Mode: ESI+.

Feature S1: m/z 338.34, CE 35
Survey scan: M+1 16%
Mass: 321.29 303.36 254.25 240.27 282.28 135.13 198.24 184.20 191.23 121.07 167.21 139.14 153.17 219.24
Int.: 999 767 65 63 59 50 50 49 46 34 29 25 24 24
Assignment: Best ion formula, uncertain: C22H44NO+. This scan alone may not settle the call. Elutes at 41.1 min.

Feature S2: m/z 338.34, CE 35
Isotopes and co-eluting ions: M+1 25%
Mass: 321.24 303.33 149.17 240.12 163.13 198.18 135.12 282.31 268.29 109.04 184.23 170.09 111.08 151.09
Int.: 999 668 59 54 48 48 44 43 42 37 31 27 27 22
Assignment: Best ion formula, uncertain: C22H44NO+. This scan alone may not settle the call. Elutes at 41.1 min.

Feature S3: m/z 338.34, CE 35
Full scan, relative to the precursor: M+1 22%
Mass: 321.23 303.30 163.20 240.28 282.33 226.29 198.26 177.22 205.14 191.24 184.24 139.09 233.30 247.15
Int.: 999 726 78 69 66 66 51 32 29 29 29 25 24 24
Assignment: The ion is C22H44NO+. This scan alone may not settle the call. Elutes at 41.1 min.

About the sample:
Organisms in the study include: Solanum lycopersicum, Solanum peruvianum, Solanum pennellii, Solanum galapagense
Acquired on: LTQ-FT (Thermo Fisher Scientific)
This injection: organism: Solanum peruvianum; tissue: fruit; cultivar: LA3858
Title: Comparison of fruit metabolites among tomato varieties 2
